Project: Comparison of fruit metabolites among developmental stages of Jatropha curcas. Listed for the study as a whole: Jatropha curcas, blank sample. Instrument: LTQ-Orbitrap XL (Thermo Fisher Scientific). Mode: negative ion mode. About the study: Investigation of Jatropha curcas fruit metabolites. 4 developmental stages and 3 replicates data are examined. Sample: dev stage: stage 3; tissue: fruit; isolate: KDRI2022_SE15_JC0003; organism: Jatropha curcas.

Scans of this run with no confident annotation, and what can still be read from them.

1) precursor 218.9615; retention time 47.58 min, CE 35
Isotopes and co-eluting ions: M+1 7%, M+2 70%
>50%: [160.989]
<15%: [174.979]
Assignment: Tentative composition C8H5Cl2O3-. Some main peaks are unassigned, so the spectrum may be mixed.

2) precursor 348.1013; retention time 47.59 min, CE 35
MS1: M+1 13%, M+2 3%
>50%: [207.078 [C10H11N2O3-], 304.056]
Assignment: Tentatively Ampicillin, CC1(C)SC2C(NC(=O)C(N)c3ccccc3)C(=O)N2C1C(=O)O or a related isomer (C16H19N3O4S, [M-H]-). This scan alone may not settle the call. Confidence 0.54.
Structure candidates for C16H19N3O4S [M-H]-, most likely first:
Ampicillin, CC1(C)SC2C(NC(=O)C(N)c3ccccc3)C(=O)N2C1C(=O)O, p=54%
Penicillin T, CC1(C)SC2C(NC(=O)Cc3ccc(N)cc3)C(=O)N2C1C(=O)O, p=4%
not listed, p=42%

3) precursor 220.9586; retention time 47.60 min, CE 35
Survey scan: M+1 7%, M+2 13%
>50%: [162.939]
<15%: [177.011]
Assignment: Ion formula C8H5Cl2O3-; adduct and structure open. The selected precursor is its M+2 isotope peak.

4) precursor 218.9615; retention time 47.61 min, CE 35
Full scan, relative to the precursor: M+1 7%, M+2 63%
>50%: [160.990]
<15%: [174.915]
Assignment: Tentative composition C8H5Cl2O3-. This scan alone may not settle the call. Some main peaks are unassigned, so the spectrum may be mixed.

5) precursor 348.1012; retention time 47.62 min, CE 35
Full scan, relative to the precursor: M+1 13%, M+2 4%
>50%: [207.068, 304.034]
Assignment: Tentatively Ampicillin, CC1(C)SC2C(NC(=O)C(N)c3ccccc3)C(=O)N2C1C(=O)O or a related isomer (C16H19N3O4S, [M-H]-). This scan alone may not settle the call. Confidence 0.54.
Structure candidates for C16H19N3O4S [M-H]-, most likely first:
Ampicillin, CC1(C)SC2C(NC(=O)C(N)c3ccccc3)C(=O)N2C1C(=O)O, p=54%
Penicillin T, CC1(C)SC2C(NC(=O)Cc3ccc(N)cc3)C(=O)N2C1C(=O)O, p=4%
not listed, p=42%

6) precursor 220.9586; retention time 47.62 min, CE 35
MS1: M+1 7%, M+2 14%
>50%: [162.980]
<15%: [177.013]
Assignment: Tentative composition C8H5Cl2O3-. The selected precursor is its M+2 isotope peak.

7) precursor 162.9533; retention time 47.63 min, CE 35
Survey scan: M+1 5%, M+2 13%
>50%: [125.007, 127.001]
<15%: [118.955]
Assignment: Likely inorganic or metal-containing ion. This scan alone may not settle the call. Confidence 0.78.

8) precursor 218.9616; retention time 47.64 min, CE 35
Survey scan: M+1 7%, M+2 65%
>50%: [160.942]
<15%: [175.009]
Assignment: Ion formula C8H5Cl2O3-; adduct and structure open. This scan alone may not settle the call. Some main peaks are unassigned, so the spectrum may be mixed.

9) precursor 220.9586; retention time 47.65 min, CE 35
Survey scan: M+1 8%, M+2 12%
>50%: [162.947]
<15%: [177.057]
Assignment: Ion formula C8H5Cl2O3-; adduct and structure open. The selected precursor is its M+2 isotope peak.

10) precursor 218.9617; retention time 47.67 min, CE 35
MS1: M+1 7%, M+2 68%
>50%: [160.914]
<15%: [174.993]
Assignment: Tentative composition C8H5Cl2O3-. This scan alone may not settle the call. Some main peaks are unassigned, so the spectrum may be mixed.

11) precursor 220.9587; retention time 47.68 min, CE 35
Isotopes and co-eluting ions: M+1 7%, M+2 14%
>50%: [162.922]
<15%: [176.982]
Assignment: Ion formula C8H5Cl2O3-; adduct and structure open. The selected precursor is its M+2 isotope peak.

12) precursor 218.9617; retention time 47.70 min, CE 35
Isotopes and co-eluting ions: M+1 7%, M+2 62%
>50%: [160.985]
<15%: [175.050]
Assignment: Tentative composition C8H5Cl2O3-. This scan alone may not settle the call. Some main peaks are unassigned, so the spectrum may be mixed.

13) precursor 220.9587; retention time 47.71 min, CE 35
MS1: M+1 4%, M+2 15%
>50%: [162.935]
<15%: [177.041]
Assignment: [M-H]- of C8H6Cl2O3; best candidate, uncertain: 2,4-Dichlorophenoxyacetic acid, O=C(O)COc1ccc(Cl)cc1Cl. The selected precursor is its M+2 isotope peak. Confidence 0.55.

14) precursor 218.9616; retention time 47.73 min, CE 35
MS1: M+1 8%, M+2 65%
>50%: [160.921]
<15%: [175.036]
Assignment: Ion formula C8H5Cl2O3-; adduct and structure open. This scan alone may not settle the call. Some main peaks are unassigned, so the spectrum may be mixed.

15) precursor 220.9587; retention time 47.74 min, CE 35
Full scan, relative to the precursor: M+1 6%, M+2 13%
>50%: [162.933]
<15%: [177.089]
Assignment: Ion formula C8H5Cl2O3-; adduct and structure open. The selected precursor is its M+2 isotope peak.

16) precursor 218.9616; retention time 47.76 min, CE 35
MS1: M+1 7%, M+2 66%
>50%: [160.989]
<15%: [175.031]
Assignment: Tentative composition C8H5Cl2O3-. This scan alone may not settle the call. Some main peaks are unassigned, so the spectrum may be mixed.

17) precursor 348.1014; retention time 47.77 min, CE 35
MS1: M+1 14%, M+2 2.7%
>50%: [207.084 [C12H15OS-], 304.126]
Assignment: Tentatively Ampicillin, CC1(C)SC2C(NC(=O)C(N)c3ccccc3)C(=O)N2C1C(=O)O or a related isomer (C16H19N3O4S, [M-H]-). This scan alone may not settle the call. Confidence 0.56.
Structure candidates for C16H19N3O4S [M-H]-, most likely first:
Ampicillin, CC1(C)SC2C(NC(=O)C(N)c3ccccc3)C(=O)N2C1C(=O)O, p=56%
CC1(C)SC2CN(NC(=O)Cc3ccccc3)C(=O)N2C1C(=O)O, p=3%
CC1(C(=O)O)CSC2C(NC(=O)C(N)c3ccccc3)C(=O)N2C1, p=3%
not listed, p=38%

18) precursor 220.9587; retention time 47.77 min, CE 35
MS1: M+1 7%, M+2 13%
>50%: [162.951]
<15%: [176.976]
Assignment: Ion formula C8H5Cl2O3-; adduct and structure open. The selected precursor is its M+2 isotope peak.

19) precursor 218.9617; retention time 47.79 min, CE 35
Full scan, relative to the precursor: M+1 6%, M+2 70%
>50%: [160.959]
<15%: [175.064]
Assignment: Ion formula C8H5Cl2O3-; adduct and structure open. Some main peaks are unassigned, so the spectrum may be mixed.

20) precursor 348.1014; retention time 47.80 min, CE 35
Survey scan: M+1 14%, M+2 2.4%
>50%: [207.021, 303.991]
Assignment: Tentative composition C16H18N3O4S-. This scan alone may not settle the call. Some main peaks are unassigned, so the spectrum may be mixed.

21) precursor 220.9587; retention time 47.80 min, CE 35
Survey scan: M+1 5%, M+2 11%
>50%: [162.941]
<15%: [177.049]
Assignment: Tentative composition C8H5Cl2O3-. The selected precursor is its M+2 isotope peak.

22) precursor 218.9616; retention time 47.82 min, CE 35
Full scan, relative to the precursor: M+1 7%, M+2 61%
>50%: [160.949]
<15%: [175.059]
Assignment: Ion formula C8H5Cl2O3-; adduct and structure open. This scan alone may not settle the call. Some main peaks are unassigned, so the spectrum may be mixed.

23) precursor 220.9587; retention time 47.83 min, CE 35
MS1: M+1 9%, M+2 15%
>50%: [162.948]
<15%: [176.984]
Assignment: Ion formula C8H5Cl2O3-; adduct and structure open. The selected precursor is its M+2 isotope peak.

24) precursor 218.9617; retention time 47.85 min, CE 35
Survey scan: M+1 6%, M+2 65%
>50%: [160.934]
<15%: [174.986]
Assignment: Ion formula C8H5Cl2O3-; adduct and structure open. This scan alone may not settle the call. Some main peaks are unassigned, so the spectrum may be mixed.

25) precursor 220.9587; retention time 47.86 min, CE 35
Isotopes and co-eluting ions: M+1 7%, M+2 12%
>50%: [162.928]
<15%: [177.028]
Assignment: Ion formula C8H5Cl2O3-; adduct and structure open. The selected precursor is its M+2 isotope peak.

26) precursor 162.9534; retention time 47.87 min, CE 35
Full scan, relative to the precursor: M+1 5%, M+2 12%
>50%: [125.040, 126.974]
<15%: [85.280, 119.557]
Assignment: Likely inorganic or metal-containing ion. This scan alone may not settle the call. Confidence 0.78.

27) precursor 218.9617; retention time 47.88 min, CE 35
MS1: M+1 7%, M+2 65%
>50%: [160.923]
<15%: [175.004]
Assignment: Ion formula C8H5Cl2O3-; adduct and structure open. This scan alone may not settle the call. Some main peaks are unassigned, so the spectrum may be mixed.

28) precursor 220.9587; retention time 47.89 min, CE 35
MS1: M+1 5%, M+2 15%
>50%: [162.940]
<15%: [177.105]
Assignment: Tentative composition C8H5Cl2O3-. The selected precursor is its M+2 isotope peak.

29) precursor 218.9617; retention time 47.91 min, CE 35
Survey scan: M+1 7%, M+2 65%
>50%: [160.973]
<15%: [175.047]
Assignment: Tentative composition C8H5Cl2O3-. Some main peaks are unassigned, so the spectrum may be mixed.
